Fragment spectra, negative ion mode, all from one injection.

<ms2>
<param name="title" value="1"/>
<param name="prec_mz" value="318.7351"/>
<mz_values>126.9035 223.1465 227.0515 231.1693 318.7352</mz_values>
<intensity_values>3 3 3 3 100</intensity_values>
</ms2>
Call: Reads as inorganic or metal-containing ion. A better scan would help confirm this. Confidence 0.78. It comes off at 16.5 min. CE 25.

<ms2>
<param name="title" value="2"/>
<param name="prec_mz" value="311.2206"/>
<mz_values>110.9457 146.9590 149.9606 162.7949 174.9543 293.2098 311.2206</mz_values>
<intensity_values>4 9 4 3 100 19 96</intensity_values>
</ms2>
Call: Ion formula probably C18H31O4-. The spectrum may be mixed. It comes off at 16.5 min. CE 25.

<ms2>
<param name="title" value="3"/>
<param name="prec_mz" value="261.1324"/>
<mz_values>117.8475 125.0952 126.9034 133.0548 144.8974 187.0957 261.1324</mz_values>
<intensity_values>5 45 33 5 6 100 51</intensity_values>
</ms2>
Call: Ion formula probably C12H21O6-. A better scan would help confirm this. Confidence 0.83. It comes off at 16.5 min. CE 25.
Peaks:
261.1324: precursor
187.0957: C9H15O4- loss of C3H6O2
125.0952: C8H13O- loss of C4H8O5

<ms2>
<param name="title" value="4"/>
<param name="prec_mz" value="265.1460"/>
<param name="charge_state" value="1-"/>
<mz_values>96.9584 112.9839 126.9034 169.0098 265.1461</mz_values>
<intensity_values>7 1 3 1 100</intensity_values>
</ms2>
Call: Ion formula probably C12H25O4S-. It comes off at 16.5 min. CE 25.

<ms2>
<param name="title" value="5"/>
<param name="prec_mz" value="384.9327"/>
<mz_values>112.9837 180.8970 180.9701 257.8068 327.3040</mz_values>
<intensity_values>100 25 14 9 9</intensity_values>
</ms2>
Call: Reads as inorganic or metal-containing ion. A better scan would help confirm this. Confidence 0.78. It comes off at 16.5 min. CE 25.

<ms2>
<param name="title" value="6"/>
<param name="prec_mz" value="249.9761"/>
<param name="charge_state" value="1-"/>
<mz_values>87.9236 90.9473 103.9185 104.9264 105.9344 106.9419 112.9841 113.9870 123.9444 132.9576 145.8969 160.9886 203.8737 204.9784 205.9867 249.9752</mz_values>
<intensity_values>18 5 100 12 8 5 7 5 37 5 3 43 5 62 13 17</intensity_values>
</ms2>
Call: Reads as inorganic or metal-containing ion. Confidence 0.80. It comes off at 16.5 min. CE 25.

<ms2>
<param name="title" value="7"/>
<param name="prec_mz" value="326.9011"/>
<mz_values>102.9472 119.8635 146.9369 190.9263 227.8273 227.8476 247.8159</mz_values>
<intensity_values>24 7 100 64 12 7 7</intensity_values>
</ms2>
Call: Reads as inorganic or metal-containing ion. Confidence 0.80. It comes off at 16.5 min. CE 25.

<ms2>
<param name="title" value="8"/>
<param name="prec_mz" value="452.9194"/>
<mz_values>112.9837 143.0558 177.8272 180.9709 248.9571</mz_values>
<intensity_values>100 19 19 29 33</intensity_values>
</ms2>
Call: Reads as inorganic or metal-containing ion. Confidence 0.65. It comes off at 16.5 min. CE 25.

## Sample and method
Sample origin: Mus musculus
Acquired on: Thermo Q Exactive Plus Orbitrap
Study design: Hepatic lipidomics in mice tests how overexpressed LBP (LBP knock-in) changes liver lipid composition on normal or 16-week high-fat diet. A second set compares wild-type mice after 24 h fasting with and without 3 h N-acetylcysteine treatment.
Time: 16 weeks
Treatment: high-fat diet
Method: negative mode, reversed phase C18
Genotype: LBP overexpression knock-in (LBP KI/KI)
Material: liver
Project: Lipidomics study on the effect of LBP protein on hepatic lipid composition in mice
